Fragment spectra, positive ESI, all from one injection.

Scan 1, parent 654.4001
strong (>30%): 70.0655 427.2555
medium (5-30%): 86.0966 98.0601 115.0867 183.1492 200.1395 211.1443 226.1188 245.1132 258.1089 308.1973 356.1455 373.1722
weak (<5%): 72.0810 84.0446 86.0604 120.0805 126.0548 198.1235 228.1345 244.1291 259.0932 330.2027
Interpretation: Low-mass fragments fit 115.0867 C5H11N2O+, 98.0601 C5H8NO+, 86.0966 C5H12N+, 70.0655 C4H8N+. Often a marker: 86.0966 (leucine or isoleucine immonium), 70.0655 (proline immonium); isomers are possible. No confident formula. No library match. Eluted at 311 s.

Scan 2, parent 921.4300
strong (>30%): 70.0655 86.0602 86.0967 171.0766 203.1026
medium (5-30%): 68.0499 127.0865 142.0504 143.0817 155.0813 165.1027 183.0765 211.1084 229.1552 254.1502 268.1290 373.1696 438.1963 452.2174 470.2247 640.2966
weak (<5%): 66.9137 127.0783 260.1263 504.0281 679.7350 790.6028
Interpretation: Low-mass fragments fit 171.0766 C7H11N2O3+, 165.1027 C9H13N2O+, 143.0817 C6H11N2O2+, 142.0504 C6H8NO3+, 127.0865 C6H11N2O+, 86.0967 C5H12N+, 86.0602 C4H8NO+, 70.0655 C4H8N+, 68.0499 C4H6N+. Often a marker: 86.0967 (leucine or isoleucine immonium), 70.0655 (proline immonium); isomers are possible. No confident formula. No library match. Eluted at 310 s.

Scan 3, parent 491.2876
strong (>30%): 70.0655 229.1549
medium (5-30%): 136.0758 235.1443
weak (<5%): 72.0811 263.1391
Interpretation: Ion formula probably C25H39N4O6+. Eluted at 312 s.
Fragment ions: 70.0655 C4H8N+; 136.0758 C8H10NO+; 229.1549 C11H21N2O3+; 235.1443 C13H19N2O2+

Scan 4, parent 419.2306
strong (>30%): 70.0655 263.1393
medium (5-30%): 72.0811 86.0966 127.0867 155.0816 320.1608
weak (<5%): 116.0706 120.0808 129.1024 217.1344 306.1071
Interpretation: Ion formula probably C21H31N4O5+. Another ion of the same compound would help confirm this. Eluted at 311 s.
Fragment ions: 70.0655 C4H8N+; 72.0811 C4H10N+; 86.0966 C5H12N+; 116.0706 C5H10NO2+; 120.0808 C8H10N+; 127.0867 C6H11N2O+; 129.1024 C6H13N2O+; 155.0816 C7H11N2O2+; 263.1393 C14H19N2O3+; 320.1608 C16H22N3O4+

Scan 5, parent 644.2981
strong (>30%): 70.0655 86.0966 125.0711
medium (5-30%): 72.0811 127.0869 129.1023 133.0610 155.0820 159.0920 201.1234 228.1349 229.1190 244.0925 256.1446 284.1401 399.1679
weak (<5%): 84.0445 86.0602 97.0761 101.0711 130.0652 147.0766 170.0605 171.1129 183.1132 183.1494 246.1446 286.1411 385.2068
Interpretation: Low-mass fragments fit 159.0920 C10H11N2+, 155.0820 C7H11N2O2+, 129.1023 C6H13N2O+, 127.0869 C6H11N2O+, 125.0711 C6H9N2O+, 86.0966 C5H12N+, 72.0811 C4H10N+, 70.0655 C4H8N+. Often a marker: 159.0920 (tryptophan immonium), 86.0966 (leucine or isoleucine immonium), 70.0655 (proline immonium); isomers are possible. Ranked ion formulas (unconfirmed): C36H42N3O8+ (score 0.08, explains 100%). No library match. Eluted at 313 s.

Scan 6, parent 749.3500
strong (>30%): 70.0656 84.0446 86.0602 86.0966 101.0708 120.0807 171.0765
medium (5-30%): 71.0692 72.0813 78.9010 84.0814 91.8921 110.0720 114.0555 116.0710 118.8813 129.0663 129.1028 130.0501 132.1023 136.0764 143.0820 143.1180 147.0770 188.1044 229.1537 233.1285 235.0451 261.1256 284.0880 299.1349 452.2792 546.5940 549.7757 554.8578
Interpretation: Ion formula probably C33H49N8O12+. Eluted at 312 s.
Fragment ions: 70.0656 C4H8N+; 72.0813 C4H10N+; 84.0446 C4H6NO+; 84.0814 C5H10N+; 86.0602 C4H8NO+; 86.0966 C5H12N+; 101.0708 C4H9N2O+; 110.0720 C5H8N3+; 114.0555 C5H8NO2+; 116.0710 C5H10NO2+; 120.0807 C8H10N+; 129.0663 C5H9N2O2+; 129.1028 C6H13N2O+; 130.0501 C5H8NO3+; 132.1023 C6H14NO2+; 136.0764 C8H10NO+; 143.0820 C6H11N2O2+; 143.1180 C7H15N2O+; 147.0770 C5H11N2O3+; 171.0765 C7H11N2O3+; 233.1285 C13H17N2O2+; 235.0451 C8H11O8+; 261.1256 C17H15N3+•; 284.0880 C11H14N3O6+

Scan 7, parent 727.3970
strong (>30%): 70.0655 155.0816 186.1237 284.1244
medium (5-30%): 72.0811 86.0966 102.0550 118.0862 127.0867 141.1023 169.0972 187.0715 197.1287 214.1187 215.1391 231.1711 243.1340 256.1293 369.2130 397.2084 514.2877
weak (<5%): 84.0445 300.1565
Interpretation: Ion formula probably C32H55N8O11+. Eluted at 316 s.
Fragment ions: 70.0655 C4H8N+; 72.0811 C4H10N+; 86.0966 C5H12N+; 102.0550 C4H8NO2+; 118.0862 C5H12NO2+; 127.0867 C6H11N2O+; 141.1023 C7H13N2O+; 155.0816 C7H11N2O2+; 169.0972 C8H13N2O2+; 186.1237 C8H16N3O2+; 187.0715 C7H11N2O4+; 197.1287 C10H17N2O2+; 214.1187 C9H16N3O3+; 215.1391 C10H19N2O3+; 231.1711 C11H23N2O3+; 243.1340 C11H19N2O4+; 256.1293 C11H18N3O4+; 284.1244 C12H18N3O5+; 514.2877 C23H40N5O8+

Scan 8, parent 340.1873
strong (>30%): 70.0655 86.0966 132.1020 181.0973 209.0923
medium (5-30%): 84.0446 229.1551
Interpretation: Tentatively CCC(C)C(NC(=O)C1CCC(=O)N1)C(=O)N1CCCC1C(=O)O or a related isomer (C16H25N3O5, [M+H]+). Eluted at 316 s.
Fragment ions: 70.0655 C4H8N+; 84.0446 C4H6NO+; 86.0966 C5H12N+; 132.1020 C6H14NO2+; 181.0973 C9H13N2O2+; 209.0923 C10H13N2O3+; 229.1551 C11H21N2O3+
Chance of each structure for C16H25N3O5 [M+H]+: CCC(C)C(NC(=O)C1CCC(=O)N1)C(=O)N1CCCC1C(=O)O 0.06; CC(C)CC(NC(=O)C1CCCN1C(=O)C1CCC(=O)N1)C(=O)O (in silico) 0.03; CCC(C)C(NC(=O)C1CCCN1C(=O)C1CCC(=O)N1)C(=O)O (in silico) 0.03; other 0.88

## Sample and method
Species: Bacteroides thetaiotaomicron
MS platform: Q Exactive
Preparation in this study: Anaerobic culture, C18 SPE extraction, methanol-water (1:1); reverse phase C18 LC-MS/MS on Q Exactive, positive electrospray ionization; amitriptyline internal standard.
This injection: method: C18 reverse phase, positive mode, Q Exactive; medium: PSB; time: 72 h; strain: VPI-5482; extract: C18 SPE, methanol-water (1:1); treatment: Buns extract
Title: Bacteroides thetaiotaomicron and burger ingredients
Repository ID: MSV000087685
